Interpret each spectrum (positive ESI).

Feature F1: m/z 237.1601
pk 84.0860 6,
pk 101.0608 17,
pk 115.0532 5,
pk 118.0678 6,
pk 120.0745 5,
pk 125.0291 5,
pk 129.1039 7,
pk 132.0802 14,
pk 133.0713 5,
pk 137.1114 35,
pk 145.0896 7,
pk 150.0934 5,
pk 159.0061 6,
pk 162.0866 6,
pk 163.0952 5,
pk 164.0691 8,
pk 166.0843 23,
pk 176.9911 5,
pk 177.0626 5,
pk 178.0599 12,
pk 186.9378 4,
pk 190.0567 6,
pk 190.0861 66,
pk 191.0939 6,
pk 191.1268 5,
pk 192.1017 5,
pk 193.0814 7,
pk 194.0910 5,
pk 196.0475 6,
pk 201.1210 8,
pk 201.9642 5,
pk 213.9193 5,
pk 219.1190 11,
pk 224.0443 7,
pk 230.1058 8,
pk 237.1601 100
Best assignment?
Best ion formula, uncertain: C13H21N2O2+. Observed at 2.1 min.

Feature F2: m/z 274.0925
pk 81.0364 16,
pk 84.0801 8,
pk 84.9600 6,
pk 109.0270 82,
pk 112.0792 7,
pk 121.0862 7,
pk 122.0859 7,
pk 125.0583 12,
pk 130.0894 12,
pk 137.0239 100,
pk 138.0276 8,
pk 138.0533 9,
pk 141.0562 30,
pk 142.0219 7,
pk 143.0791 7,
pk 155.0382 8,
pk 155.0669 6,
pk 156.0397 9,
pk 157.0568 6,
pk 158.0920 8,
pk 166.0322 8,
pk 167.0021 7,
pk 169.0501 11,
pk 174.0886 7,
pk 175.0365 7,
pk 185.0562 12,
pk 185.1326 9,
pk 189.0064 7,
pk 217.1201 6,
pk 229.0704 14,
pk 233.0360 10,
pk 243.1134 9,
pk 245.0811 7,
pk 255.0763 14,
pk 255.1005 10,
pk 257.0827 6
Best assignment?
Best ion formula, uncertain: C11H16NO7+. Observed at 1.9 min.

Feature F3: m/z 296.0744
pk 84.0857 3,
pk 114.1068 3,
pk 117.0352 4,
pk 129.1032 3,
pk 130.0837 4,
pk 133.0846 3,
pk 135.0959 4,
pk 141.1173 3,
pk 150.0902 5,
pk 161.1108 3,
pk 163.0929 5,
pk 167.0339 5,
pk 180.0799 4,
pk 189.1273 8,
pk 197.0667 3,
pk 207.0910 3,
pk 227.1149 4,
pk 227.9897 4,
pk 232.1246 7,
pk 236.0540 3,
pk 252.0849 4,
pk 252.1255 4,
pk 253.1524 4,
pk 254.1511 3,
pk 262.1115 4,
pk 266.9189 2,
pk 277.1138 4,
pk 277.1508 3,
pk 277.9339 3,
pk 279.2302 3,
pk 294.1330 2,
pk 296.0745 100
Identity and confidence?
Best ion formula, uncertain: C11H15NNaO7+. Another ion of the same compound would help confirm this. Observed at 1.8 min.

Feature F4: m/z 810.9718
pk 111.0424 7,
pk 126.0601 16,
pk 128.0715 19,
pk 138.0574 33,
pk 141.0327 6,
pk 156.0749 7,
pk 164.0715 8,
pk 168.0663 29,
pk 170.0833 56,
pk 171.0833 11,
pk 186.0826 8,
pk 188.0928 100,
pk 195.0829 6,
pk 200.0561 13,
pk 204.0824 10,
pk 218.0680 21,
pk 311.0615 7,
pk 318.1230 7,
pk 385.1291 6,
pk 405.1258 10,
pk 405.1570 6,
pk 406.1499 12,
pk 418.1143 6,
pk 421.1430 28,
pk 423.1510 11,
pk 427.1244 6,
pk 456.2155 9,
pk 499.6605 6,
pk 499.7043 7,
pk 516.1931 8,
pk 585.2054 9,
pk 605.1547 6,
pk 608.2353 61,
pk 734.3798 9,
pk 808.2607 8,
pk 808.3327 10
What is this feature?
Small ions: 168.0663 C8H10NO3+, 128.0715 C6H10NO2+. Observed at 2.3 min.

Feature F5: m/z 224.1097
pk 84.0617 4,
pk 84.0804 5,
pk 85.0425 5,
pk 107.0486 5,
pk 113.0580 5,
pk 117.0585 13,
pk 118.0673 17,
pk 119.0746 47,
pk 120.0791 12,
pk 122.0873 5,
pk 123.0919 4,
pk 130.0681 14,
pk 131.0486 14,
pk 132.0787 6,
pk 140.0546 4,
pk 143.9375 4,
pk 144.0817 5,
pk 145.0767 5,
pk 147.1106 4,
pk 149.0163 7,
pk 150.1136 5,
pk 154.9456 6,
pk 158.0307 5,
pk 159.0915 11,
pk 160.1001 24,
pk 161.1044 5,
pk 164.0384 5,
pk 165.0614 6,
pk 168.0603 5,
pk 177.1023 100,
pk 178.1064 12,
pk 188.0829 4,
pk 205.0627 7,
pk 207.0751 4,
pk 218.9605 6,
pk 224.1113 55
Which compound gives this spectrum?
Small ions: 144.0817 C10H10N+. Observed at 2.3 min.

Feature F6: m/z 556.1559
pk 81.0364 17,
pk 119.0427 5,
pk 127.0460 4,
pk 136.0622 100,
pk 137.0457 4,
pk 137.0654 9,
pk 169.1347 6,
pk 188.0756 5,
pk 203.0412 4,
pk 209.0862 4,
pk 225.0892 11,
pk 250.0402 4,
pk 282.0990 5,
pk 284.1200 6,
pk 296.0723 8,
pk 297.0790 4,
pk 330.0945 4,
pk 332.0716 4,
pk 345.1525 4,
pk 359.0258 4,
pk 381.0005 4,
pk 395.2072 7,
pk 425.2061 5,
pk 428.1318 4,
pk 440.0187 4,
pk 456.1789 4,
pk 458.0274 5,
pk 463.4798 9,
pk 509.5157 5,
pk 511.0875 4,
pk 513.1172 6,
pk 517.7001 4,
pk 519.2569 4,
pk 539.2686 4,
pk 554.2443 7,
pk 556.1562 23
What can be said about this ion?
C20H27N7O10P+; most likely C20H26N7O10P as [M+H]+. No structure assigned. Observed at 2.1 min.
Ranked candidates for C20H26N7O10P [M+H]+: Cc1cn(C2CC(OP(=O)(O)OCC3OC(n4cnc5c(N)ncnc54)CC3O)C(CO)O2)c(=O)[nH]c1=O (39%); Cc1cn(C2CC(O)C(COP(=O)(O)OC3CC(n4cnc5c(N)ncnc54)OC3CO)O2)c(=O)[nH]c1=O (11%); Cc1cn(C2CC(O)C(COP(=O)(O)OCC3OC(n4cnc5c(N)ncnc54)CC3O)O2)c(=O)[nH]c1=O (5%); Cc1cn(C2CC(O)C(COP(=O)(O)OC3CC(n4cnc5cnc(N)nc54)OC3CO)O2)c(=O)[nH]c1=O (4%); Cc1cn(C2CC(CO)C(OP(=O)(O)OCC3OC(n4cnc5c(N)ncnc54)CC3O)O2)c(=O)[nH]c1=O (4%); other (37%)

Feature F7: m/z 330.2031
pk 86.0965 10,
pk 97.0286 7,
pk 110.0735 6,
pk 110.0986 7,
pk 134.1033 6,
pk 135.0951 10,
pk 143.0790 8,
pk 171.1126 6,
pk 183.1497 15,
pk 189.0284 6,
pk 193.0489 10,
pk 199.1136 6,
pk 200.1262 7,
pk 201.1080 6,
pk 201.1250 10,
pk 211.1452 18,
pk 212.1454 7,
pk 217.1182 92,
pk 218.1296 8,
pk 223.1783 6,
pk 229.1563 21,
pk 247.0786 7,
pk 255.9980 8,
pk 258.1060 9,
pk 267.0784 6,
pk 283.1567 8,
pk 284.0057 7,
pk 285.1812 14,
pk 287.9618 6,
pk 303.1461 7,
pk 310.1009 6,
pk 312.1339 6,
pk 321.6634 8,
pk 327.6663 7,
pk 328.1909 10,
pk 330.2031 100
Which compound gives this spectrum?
Best ion formula, uncertain: C15H28N3O5+. Observed at 2.3 min.

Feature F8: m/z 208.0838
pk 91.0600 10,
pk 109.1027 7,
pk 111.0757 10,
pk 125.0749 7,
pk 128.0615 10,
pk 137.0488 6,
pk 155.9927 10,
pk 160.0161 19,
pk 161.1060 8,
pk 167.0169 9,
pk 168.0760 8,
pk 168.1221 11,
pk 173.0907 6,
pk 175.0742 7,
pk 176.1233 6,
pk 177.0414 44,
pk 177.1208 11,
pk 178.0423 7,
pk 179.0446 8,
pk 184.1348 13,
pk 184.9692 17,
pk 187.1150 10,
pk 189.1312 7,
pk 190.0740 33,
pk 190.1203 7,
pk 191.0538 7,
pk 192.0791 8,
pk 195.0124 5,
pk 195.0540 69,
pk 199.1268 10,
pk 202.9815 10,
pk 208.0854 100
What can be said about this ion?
Best ion formula, uncertain: C8H10N5O2+. This spectrum alone may not be enough to confirm it. Observed at 2.2 min.

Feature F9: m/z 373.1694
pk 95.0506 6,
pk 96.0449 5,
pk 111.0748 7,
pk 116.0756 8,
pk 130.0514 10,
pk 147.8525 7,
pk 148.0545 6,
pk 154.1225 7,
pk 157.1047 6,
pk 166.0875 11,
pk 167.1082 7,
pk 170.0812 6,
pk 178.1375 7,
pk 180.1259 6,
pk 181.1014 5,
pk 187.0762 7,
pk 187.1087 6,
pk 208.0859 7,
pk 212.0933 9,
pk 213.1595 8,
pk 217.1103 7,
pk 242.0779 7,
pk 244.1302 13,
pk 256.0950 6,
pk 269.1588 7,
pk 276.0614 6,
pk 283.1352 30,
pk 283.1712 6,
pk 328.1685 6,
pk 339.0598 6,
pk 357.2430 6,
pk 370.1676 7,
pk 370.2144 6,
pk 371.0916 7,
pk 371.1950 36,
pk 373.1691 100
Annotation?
Small ions: 166.0875 C9H12NO2+, 96.0449 C5H6NO+. Observed at 2.3 min.

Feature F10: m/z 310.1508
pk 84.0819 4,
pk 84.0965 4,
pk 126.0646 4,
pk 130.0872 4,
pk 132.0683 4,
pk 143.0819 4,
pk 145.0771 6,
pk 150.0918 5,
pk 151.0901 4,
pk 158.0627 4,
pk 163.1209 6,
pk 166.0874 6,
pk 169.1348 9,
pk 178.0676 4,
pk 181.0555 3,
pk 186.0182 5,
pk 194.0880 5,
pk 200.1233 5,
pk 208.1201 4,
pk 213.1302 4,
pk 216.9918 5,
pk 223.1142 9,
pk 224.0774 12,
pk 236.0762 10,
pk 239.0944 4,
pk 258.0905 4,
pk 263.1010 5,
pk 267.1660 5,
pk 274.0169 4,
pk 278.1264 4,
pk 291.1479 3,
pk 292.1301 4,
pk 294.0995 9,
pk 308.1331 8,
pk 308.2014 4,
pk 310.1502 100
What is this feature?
Neutral losses: CH4O to 278.1264, C6H12O6 to 130.0872. Small ions: 169.1348 C9H17N2O+, 145.0771 C9H9N2+, 143.0819 C6H11N2O2+, 130.0872 C6H12NO2+, 84.0819 C5H10N+. Possible markers: 84.0819 (lysine or pipecolate immonium). Observed at 2.1 min.

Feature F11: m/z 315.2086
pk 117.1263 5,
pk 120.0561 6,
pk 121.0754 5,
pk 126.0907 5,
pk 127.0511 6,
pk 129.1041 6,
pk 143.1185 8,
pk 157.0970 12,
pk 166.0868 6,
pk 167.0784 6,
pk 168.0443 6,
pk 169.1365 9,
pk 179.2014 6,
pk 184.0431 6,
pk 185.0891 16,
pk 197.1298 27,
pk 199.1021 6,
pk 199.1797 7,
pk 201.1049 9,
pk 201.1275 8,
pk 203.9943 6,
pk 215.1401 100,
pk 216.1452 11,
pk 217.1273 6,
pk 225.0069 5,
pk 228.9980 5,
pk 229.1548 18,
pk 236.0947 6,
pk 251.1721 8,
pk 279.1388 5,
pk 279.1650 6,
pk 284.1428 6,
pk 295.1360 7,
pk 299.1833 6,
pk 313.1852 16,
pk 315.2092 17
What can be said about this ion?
Small ions: 143.1185 C7H15N2O+, 127.0511 C5H7N2O2+. Observed at 2.3 min.

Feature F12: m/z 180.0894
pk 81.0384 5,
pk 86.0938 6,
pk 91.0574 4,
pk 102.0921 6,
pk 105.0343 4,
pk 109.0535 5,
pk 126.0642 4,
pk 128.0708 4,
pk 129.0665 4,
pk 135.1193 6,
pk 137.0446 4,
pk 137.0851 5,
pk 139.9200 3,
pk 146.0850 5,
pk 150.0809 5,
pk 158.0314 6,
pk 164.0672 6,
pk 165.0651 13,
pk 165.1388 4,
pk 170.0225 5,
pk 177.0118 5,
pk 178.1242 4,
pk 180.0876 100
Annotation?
Neutral losses: HNCO to 137.0851. Small ions: 129.0665 C5H9N2O2+, 102.0921 C5H12NO+. Observed at 1.9 min.

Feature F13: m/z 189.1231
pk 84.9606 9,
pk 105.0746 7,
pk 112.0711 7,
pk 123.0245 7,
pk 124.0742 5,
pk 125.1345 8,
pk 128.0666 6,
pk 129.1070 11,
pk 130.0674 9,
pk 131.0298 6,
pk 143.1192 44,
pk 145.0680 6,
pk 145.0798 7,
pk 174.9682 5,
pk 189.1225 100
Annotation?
Ranked ion formulas (unconfirmed): C8H17N2O3+ (16% of fragment height). Neutral losses: CH2O2 to 143.1192. Small ions: 143.1192 C7H15N2O+. Observed at 1.8 min.

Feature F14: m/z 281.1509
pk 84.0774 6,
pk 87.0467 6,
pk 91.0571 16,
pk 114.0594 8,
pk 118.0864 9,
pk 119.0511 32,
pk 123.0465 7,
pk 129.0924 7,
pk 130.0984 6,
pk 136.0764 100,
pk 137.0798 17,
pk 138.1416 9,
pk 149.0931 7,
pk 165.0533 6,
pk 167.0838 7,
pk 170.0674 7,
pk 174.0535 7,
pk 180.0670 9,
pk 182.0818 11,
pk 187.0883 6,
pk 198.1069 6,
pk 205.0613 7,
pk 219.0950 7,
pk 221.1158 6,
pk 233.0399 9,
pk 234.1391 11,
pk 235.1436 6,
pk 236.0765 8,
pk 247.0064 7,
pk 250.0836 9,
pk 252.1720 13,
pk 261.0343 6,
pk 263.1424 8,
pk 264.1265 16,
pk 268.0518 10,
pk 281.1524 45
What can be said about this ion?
C14H21N2O4+; most likely C14H20N2O4 as [M+H]+. No structure assigned. Observed at 1.8 min.

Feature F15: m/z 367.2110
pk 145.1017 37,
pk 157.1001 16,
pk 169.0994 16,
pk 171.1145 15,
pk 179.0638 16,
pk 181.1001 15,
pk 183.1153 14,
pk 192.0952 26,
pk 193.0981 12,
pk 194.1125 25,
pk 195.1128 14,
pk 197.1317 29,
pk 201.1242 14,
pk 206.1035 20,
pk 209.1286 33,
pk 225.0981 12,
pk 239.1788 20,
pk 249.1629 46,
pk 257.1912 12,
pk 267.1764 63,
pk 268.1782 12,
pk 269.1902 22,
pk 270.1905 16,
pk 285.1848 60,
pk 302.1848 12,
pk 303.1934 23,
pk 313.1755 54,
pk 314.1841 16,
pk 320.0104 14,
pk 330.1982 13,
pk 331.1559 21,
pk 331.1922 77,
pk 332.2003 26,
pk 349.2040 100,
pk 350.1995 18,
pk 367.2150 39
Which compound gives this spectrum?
C20H31O6+; most likely C20H30O6 as [M+H]+. No structure assigned. Observed at 2.0 min.

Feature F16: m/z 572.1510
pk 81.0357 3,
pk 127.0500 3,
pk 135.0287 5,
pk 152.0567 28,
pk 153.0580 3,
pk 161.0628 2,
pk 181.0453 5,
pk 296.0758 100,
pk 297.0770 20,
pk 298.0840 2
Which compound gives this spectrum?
Best ion formula, uncertain: C20H27N7O11P+. Observed at 2.1 min.
Ranked candidates for C20H26N7O11P [M+H]+: Cc1cn(C2CC(OP(=O)(O)OCC3OC(n4cnc5c(=O)[nH]c(N)nc54)CC3O)C(CO)O2)c(=O)[nH]c1=O (22%); Cc1cn(C2CC(CO)C(OP(=O)(O)OCC3OC(n4cnc5c(=O)[nH]c(N)nc54)CC3O)O2)c(=O)[nH]c1=O (4%); Cc1cn(C2CC(O)C(COP(=O)(O)OC3CC(n4cnc5c(=O)[nH]c(N)nc54)OC3CO)O2)c(=O)[nH]c1=O (4%); other (70%)

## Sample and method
Species: Homo sapiens
Acquired on: maXis
Study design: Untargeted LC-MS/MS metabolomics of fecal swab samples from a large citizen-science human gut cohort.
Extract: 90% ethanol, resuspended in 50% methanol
Clinical group: unhealthy (not otherwise specified)
Material: feces
Project: AmericanGut3K dataset
